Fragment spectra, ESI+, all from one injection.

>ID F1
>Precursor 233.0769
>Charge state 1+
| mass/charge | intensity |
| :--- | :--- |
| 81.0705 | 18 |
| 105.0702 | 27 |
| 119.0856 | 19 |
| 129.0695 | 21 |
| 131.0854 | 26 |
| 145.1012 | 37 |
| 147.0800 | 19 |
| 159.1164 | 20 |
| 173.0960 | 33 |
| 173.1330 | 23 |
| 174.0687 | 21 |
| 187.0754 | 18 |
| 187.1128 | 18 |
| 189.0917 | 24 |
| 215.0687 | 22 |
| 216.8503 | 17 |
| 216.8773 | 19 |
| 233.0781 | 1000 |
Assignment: Fragments with one fitting formula: 131.0854 C10H11+, 119.0856 C9H11+, 105.0702 C8H9+, 81.0705 C6H9+. Retention 352 s. Energy setting: 40.

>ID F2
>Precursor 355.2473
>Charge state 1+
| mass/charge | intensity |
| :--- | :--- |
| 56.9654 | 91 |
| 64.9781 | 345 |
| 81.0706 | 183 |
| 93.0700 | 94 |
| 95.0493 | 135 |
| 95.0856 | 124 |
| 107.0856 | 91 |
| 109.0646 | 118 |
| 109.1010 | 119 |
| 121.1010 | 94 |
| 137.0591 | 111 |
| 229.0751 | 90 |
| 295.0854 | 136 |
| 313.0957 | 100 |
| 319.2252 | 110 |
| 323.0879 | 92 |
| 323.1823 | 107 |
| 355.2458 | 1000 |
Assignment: Fragments with one fitting formula: 121.1010 C9H13+, 109.1010 C8H13+, 107.0856 C8H11+, 95.0856 C7H11+, 95.0493 C6H7O+, 93.0700 C7H9+, 81.0706 C6H9+. The spectrum may be mixed. Retention 352 s. Energy setting: 40.

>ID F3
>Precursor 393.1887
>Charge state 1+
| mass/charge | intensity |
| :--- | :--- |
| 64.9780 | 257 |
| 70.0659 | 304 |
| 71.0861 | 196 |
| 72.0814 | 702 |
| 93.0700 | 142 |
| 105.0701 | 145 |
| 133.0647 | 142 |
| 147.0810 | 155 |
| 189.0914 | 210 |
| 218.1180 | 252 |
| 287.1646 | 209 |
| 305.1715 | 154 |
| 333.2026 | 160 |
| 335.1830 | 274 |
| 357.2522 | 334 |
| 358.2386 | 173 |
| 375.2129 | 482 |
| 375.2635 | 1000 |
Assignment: Fragments with one fitting formula: 105.0701 C8H9+, 93.0700 C7H9+, 72.0814 C4H10N+, 71.0861 C5H11+, 70.0659 C4H8N+. Commonly read as 70.0659 (proline immonium), though other structures fit. The spectrum may be mixed. Retention 352 s. Energy setting: 40.

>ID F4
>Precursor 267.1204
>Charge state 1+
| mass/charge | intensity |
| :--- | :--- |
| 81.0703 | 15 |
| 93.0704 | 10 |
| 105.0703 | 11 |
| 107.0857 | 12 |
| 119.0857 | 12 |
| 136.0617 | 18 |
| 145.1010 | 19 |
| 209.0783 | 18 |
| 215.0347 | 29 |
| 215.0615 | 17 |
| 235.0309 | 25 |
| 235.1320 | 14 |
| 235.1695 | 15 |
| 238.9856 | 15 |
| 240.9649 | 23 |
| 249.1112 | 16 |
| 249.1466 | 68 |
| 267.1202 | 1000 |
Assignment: The ion is C12H20NaO5+. A better scan would help confirm this. The spectrum may be mixed. Retention 353 s. Energy setting: 40.

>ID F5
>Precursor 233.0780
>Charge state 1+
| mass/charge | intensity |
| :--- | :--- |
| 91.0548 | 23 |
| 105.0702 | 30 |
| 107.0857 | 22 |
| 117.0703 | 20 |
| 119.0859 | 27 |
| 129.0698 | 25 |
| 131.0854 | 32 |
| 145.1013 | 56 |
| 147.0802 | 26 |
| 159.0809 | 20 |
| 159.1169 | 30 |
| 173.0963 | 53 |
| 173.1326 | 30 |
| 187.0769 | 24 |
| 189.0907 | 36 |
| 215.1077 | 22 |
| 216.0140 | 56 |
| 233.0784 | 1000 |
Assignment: Ion C11H14NaO4+, likely [M+Na]+ of C11H14O4; structure open. A better scan would help confirm this. Retention 353 s. Energy setting: 40.
Peak formulas, by exact mass: 91.0548: C7H7+ loss of C4H7NaO4 | 105.0702: C8H9+ loss of C3H5NaO4 | 107.0857: C8H11+ loss of C3H3NaO4 | 117.0703: C9H9+ loss of C2H5NaO4 | 119.0859: C9H11+ loss of C2H3NaO4 | 129.0698: C10H9+ loss of CH5NaO4 | 131.0854: C10H11+ loss of CH3NaO4 | 147.0802: C10H11O+ loss of CH3NaO3 | 159.0809: C11H11O+ loss of H3NaO3 | 233.0784: precursor

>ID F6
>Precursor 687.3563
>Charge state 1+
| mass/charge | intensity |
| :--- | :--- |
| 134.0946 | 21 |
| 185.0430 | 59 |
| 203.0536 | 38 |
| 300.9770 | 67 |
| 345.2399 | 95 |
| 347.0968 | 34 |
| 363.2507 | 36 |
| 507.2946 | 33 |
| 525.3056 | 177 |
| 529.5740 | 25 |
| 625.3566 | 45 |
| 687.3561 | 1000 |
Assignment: Ion C32H56NaO14+, likely [M+Na]+ of C32H56O14; structure open. Retention 353 s. Energy setting: 40.
Peak formulas, by exact mass: 185.0430: C6H10NaO5+ | 203.0536: C6H12NaO6+ | 345.2399: C20H34NaO3+ | 363.2507: C20H36NaO4+ | 507.2946: C26H44NaO8+ loss of C6H12O6 | 525.3056: C26H46NaO9+ loss of C6H10O5 | 625.3566: C31H54NaO11+ loss of CH2O3 | 687.3561: precursor

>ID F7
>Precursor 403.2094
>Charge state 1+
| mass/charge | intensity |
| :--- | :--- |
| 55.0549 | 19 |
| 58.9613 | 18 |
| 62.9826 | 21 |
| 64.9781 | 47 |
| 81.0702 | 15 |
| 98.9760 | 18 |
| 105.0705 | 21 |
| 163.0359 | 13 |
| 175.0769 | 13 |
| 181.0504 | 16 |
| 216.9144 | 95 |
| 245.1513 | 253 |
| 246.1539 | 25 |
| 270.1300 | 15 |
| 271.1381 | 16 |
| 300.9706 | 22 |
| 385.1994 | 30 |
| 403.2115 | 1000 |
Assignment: Ion formula probably C21H32NaO6+. Retention 353 s. Energy setting: 40.
Peak formulas, by exact mass: 55.0549: C4H7+ | 81.0702: C6H9+ | 105.0705: C8H9+ | 181.0504: C9H9O4+ | 245.1513: C14H22NaO2+ loss of C7H10O4 | 385.1994: C21H30NaO5+ loss of H2O | 403.2115: precursor

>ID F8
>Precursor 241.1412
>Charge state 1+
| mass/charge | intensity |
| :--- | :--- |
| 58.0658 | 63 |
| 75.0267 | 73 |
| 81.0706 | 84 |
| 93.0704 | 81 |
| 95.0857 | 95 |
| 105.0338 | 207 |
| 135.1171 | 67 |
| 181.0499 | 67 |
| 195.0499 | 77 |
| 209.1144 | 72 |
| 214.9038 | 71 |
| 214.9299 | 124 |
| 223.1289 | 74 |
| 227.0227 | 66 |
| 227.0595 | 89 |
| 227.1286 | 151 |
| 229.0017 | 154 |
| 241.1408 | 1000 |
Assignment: Ion formula probably C11H22NaO4+. A better scan would help confirm this. The spectrum may be mixed. Retention 353 s. Energy setting: 40.

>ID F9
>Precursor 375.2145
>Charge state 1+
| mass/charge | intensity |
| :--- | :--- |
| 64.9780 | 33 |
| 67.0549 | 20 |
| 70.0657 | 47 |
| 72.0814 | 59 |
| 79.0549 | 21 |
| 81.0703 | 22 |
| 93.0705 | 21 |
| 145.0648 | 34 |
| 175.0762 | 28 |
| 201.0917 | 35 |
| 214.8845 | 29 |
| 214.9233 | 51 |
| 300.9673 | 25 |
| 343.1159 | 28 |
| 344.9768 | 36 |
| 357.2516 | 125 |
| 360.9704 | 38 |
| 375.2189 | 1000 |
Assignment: Fragments with one fitting formula: 93.0705 C7H9+, 81.0703 C6H9+, 79.0549 C6H7+, 72.0814 C4H10N+, 70.0657 C4H8N+, 67.0549 C5H7+. Commonly read as 70.0657 (proline immonium), though other structures fit. The spectrum may be mixed. Retention 353 s. Energy setting: 40.

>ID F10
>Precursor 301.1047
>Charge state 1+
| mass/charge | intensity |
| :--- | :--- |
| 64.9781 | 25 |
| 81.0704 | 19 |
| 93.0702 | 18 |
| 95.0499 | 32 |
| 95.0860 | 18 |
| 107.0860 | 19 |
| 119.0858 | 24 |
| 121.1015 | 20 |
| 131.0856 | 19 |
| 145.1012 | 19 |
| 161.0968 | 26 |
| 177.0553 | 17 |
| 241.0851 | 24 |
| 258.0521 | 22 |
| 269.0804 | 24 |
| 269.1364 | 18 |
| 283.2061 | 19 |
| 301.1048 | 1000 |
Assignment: Ion formula probably C15H18NaO5+. Retention 353 s. Energy setting: 40.
Peak formulas, by exact mass: 81.0704: C6H9+ | 93.0702: C7H9+ | 95.0499: C6H7O+ | 95.0860: C7H11+ | 107.0860: C8H11+ loss of C7H7NaO5 | 119.0858: C9H11+ loss of C6H7NaO5 | 121.1015: C9H13+ loss of C6H5NaO5 | 131.0856: C10H11+ loss of C5H7NaO5 | 145.1012: C11H13+ loss of C4H5NaO5 | 161.0968: C11H13O+ loss of C4H5NaO4 | 177.0553: C10H9O3+ loss of C5H9NaO2 | 241.0851: C13H14NaO3+ loss of C2H4O2 | 269.0804: C14H14NaO4+ loss of CH4O | 301.1048: precursor

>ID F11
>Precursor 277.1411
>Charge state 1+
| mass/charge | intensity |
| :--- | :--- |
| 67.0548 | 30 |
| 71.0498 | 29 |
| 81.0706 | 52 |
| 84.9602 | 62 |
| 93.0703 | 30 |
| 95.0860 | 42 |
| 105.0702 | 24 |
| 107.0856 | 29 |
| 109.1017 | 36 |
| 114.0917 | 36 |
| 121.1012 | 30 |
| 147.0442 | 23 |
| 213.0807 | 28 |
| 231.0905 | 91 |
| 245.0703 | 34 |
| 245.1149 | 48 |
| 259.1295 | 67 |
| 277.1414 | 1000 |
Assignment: Ion C14H22NaO4+, likely [M+Na]+ of C14H22O4; structure open. A better scan would help confirm this. Retention 354 s. Energy setting: 40.
Peak formulas, by exact mass: 67.0548: C5H7+ | 71.0498: C4H7O+ | 81.0706: C6H9+ loss of C8H13NaO4 | 93.0703: C7H9+ loss of C7H13NaO4 | 95.0860: C7H11+ loss of C7H11NaO4 | 105.0702: C8H9+ loss of C6H13NaO4 | 107.0856: C8H11+ loss of C6H11NaO4 | 109.1017: C8H13+ loss of C6H9NaO4 | 121.1012: C9H13+ loss of C5H9NaO4 | 147.0442: C9H7O2+ loss of C5H15NaO2 | 245.1149: C13H18NaO3+ loss of CH4O | 277.1414: precursor

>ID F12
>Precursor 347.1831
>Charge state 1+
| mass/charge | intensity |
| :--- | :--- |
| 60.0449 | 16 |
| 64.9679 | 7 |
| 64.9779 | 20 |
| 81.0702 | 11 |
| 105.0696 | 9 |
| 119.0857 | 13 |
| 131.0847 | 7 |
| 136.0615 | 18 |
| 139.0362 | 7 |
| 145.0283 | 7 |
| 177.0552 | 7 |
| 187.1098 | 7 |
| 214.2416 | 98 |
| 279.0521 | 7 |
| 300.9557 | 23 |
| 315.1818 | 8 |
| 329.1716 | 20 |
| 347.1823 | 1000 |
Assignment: Ion formula probably C18H28NaO5+. This ion alone may not settle the call. Retention 354 s. Energy setting: 40.

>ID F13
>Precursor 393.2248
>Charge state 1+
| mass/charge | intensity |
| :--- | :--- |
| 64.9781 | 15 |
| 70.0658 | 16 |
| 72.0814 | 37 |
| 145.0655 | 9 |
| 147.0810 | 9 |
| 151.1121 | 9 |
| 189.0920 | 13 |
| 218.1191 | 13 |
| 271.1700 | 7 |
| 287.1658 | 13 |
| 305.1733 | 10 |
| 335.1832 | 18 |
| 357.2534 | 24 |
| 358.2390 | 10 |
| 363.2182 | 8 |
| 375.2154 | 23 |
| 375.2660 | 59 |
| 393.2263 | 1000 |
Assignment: Neutral losses: H2O to 375.2154. Fragments with one fitting formula: 151.1121 C10H15O+, 72.0814 C4H10N+, 70.0658 C4H8N+. Commonly read as 70.0658 (proline immonium), though other structures fit. Retention 354 s. Energy setting: 40.

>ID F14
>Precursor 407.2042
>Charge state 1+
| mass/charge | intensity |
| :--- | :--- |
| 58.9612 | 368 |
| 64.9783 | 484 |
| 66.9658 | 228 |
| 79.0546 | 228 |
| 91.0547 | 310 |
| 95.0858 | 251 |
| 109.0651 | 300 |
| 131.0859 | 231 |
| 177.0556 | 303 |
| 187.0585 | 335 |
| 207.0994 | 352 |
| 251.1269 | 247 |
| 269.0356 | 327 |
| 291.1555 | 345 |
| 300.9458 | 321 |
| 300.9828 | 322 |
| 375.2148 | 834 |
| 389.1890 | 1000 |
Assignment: Fragments with one fitting formula: 131.0859 C10H11+, 109.0651 C7H9O+, 95.0858 C7H11+, 91.0547 C7H7+, 79.0546 C6H7+. Commonly read as 91.0547 (benzyl or tropylium), though other structures fit. The spectrum may be mixed. Retention 354 s. Energy setting: 40.

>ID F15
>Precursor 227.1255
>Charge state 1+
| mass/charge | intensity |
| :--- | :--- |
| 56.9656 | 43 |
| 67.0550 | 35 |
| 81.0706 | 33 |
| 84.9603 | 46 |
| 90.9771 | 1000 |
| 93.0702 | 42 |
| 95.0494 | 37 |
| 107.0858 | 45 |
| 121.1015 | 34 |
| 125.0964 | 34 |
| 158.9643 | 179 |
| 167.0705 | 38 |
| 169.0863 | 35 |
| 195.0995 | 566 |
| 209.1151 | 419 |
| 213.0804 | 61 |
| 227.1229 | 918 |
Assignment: Neutral losses: H2O to 209.1151, CH4O to 195.0995. Retention 354 s. Energy setting: 40.

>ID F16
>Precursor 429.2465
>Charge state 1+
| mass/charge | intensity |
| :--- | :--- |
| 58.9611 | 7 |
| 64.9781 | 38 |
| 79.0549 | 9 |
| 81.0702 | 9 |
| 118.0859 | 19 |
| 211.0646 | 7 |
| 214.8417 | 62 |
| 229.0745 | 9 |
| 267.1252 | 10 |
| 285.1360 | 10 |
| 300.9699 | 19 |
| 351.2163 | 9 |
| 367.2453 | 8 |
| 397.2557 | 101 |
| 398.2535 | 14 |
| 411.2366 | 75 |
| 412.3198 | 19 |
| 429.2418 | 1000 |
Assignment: Neutral losses: H2O to 411.2366. Fragments with one fitting formula: 118.0859 C5H12NO2+, 81.0702 C6H9+, 79.0549 C6H7+. Retention 354 s. Energy setting: 40.

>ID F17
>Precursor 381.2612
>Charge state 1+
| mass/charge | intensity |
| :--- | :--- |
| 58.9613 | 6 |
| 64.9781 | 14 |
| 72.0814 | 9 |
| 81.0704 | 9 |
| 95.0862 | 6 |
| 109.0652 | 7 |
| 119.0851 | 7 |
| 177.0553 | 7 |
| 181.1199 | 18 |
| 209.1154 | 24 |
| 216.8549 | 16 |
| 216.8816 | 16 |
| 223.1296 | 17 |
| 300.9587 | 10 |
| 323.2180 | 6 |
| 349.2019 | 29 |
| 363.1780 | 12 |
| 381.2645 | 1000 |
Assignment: The ion is C20H38NaO5+. This ion alone may not settle the call. Retention 355 s. Energy setting: 40.

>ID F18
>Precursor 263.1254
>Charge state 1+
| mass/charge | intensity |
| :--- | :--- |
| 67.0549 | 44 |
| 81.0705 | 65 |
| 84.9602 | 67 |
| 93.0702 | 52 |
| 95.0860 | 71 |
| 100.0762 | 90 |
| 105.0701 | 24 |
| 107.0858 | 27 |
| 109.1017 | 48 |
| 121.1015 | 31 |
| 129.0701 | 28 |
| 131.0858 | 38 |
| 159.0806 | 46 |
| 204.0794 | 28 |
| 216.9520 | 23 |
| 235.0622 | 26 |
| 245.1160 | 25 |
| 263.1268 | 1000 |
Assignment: Ion formula probably C13H20NaO4+. This ion alone may not settle the call. The spectrum may be mixed. Retention 355 s. Energy setting: 40.
Peak formulas, by exact mass: 67.0549: C5H7+ loss of C8H13NaO4 | 81.0705: C6H9+ loss of C7H11NaO4 | 93.0702: C7H9+ loss of C6H11NaO4 | 95.0860: C7H11+ loss of C6H9NaO4 | 105.0701: C8H9+ loss of C5H11NaO4 | 107.0858: C8H11+ loss of C5H9NaO4 | 109.1017: C8H13+ loss of C5H7NaO4 | 121.1015: C9H13+ loss of C4H7NaO4 | 129.0701: C10H9+ loss of C3H11NaO4 | 131.0858: C10H11+ loss of C3H9NaO4 | 159.0806: C11H11O+ loss of C2H9NaO3 | 245.1160: C13H18NaO3+ loss of H2O | 263.1268: precursor

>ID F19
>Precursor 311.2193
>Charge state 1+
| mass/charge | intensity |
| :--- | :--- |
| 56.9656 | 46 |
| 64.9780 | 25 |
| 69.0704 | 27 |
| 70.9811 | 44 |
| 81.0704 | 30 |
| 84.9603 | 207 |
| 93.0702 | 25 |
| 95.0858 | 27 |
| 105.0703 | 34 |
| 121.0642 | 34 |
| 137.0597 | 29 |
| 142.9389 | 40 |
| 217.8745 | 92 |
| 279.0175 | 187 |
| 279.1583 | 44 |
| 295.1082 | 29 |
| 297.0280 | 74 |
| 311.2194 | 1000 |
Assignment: Fragments with one fitting formula: 105.0703 C8H9+, 95.0858 C7H11+, 93.0702 C7H9+, 81.0704 C6H9+, 69.0704 C5H9+. The spectrum may be mixed. Retention 355 s. Energy setting: 40.

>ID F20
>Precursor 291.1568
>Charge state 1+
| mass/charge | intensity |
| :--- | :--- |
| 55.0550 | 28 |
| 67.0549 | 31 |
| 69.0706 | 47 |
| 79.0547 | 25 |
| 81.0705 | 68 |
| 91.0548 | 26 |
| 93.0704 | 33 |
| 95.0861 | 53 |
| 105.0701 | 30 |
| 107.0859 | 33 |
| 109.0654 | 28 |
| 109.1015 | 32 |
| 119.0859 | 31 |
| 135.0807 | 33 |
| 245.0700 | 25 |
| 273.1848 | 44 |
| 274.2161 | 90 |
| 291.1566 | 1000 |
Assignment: Ion C15H24NaO4+, likely [M+Na]+ of C15H24O4; structure open. The spectrum may be mixed. Retention 355 s. Energy setting: 40.
Peak formulas, by exact mass: 55.0550: C4H7+ | 67.0549: C5H7+ | 69.0706: C5H9+ | 79.0547: C6H7+ | 81.0705: C6H9+ | 91.0548: C7H7+ | 93.0704: C7H9+ loss of C8H15NaO4 | 95.0861: C7H11+ loss of C8H13NaO4 | 105.0701: C8H9+ loss of C7H15NaO4 | 107.0859: C8H11+ loss of C7H13NaO4 | 109.0654: C7H9O+ loss of C8H15NaO3 | 109.1015: C8H13+ loss of C7H11NaO4 | 119.0859: C9H11+ loss of C6H13NaO4 | 135.0807: C9H11O+ loss of C6H13NaO3 | 291.1566: precursor

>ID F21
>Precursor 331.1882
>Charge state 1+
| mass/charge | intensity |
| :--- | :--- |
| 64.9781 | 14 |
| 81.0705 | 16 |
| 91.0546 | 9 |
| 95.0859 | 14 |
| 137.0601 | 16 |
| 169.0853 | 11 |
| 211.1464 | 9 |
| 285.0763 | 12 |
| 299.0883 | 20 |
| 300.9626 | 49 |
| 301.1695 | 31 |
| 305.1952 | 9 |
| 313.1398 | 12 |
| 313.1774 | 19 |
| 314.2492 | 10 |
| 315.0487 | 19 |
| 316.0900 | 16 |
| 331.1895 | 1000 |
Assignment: Ion formula probably C18H28NaO4+. Retention 355 s. Energy setting: 40.

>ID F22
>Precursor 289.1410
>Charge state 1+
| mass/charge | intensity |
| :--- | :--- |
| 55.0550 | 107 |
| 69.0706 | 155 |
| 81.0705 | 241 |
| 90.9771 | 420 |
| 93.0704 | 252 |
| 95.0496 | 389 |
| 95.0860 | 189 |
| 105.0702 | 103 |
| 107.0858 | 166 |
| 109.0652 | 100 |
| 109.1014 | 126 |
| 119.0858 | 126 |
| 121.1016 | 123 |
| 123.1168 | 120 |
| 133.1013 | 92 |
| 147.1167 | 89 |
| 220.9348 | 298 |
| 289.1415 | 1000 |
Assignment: Ion C15H22NaO4+, likely [M+Na]+ of C15H22O4; structure open. The spectrum may be mixed. Retention 355 s. Energy setting: 40.
Peak formulas, by exact mass: 55.0550: C4H7+ | 69.0706: C5H9+ | 81.0705: C6H9+ | 93.0704: C7H9+ loss of C8H13NaO4 | 95.0496: C6H7O+ loss of C9H15NaO3 | 95.0860: C7H11+ loss of C8H11NaO4 | 105.0702: C8H9+ loss of C7H13NaO4 | 107.0858: C8H11+ loss of C7H11NaO4 | 109.0652: C7H9O+ loss of C8H13NaO3 | 109.1014: C8H13+ loss of C7H9NaO4 | 119.0858: C9H11+ loss of C6H11NaO4 | 121.1016: C9H13+ loss of C6H9NaO4 | 123.1168: C9H15+ loss of C6H7NaO4 | 133.1013: C10H13+ loss of C5H9NaO4 | 147.1167: C11H15+ loss of C4H7NaO4 | 289.1415: precursor

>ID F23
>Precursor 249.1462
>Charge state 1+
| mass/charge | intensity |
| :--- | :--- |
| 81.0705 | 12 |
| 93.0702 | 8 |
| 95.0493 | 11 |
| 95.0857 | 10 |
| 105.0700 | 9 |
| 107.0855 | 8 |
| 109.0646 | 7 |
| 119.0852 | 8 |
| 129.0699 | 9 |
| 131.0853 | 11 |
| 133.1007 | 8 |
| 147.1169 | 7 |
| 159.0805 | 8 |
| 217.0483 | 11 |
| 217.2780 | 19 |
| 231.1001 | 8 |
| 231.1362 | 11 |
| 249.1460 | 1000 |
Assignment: Ion C13H22NaO3+, likely [M+Na]+ of C13H22O3; structure open. A better scan would help confirm this. Retention 356 s. Energy setting: 40.
Peak formulas, by exact mass: 81.0705: C6H9+ loss of C7H13NaO3 | 93.0702: C7H9+ loss of C6H13NaO3 | 95.0493: C6H7O+ loss of C7H15NaO2 | 95.0857: C7H11+ loss of C6H11NaO3 | 105.0700: C8H9+ loss of C5H13NaO3 | 107.0855: C8H11+ loss of C5H11NaO3 | 109.0646: C7H9O+ loss of C6H13NaO2 | 119.0852: C9H11+ loss of C4H11NaO3 | 129.0699: C10H9+ loss of C3H13NaO3 | 131.0853: C10H11+ loss of C3H11NaO3 | 133.1007: C10H13+ loss of C3H9NaO3 | 147.1169: C11H15+ loss of C2H7NaO3 | 231.1362: C13H20NaO2+ loss of H2O | 249.1460: precursor

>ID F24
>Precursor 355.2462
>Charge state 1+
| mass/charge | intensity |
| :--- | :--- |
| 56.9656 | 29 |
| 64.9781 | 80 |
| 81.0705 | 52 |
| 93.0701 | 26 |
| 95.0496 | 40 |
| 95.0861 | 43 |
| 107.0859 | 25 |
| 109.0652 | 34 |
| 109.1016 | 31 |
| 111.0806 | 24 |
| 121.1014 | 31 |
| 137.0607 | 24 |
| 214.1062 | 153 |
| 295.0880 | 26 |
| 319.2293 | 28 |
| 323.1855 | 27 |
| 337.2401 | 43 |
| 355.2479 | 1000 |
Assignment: Ion formula probably C20H35O5+. The spectrum may be mixed. Retention 356 s. Energy setting: 40.

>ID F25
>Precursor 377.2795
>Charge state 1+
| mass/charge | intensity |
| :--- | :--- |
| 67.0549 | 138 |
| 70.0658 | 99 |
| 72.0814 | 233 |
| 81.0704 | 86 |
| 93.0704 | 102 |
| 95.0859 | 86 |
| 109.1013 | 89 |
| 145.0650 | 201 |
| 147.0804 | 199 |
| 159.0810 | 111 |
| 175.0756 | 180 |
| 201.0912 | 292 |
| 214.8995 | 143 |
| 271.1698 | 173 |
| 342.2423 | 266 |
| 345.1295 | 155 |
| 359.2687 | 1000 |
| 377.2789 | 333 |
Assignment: Ion C22H37N2O3+, likely [M+H]+ of C22H36N2O3; structure open. The spectrum may be mixed. Retention 356 s. Energy setting: 40.
Peak formulas, by exact mass: 67.0549: C5H7+ | 70.0658: C4H8N+ | 72.0814: C4H10N+ | 81.0704: C6H9+ | 93.0704: C7H9+ | 95.0859: C7H11+ | 109.1013: C8H13+ | 145.0650: C10H9O+ | 147.0804: C10H11O+ | 159.0810: C11H11O+ | 175.0756: C11H11O2+ | 201.0912: C13H13O2+ loss of C9H24N2O | 342.2423: C22H32NO2+ loss of H2O + NH3 | 359.2687: C22H35N2O2+ loss of H2O | 377.2789: precursor

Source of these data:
Organism or sample type: Triticum aestivum
Mass spectrometer: Thermo Q Exactive HF-X Orbitrap
Sample: strain: Zhengmai 7698; extract: 80% methanol; method: positive polarity, C18; material: grain; chromatography: Reversed phase; Thermo Hypersil GOLD C18 (100 x 2.1mm, 1.9um); cultivar: ZM7698
Project: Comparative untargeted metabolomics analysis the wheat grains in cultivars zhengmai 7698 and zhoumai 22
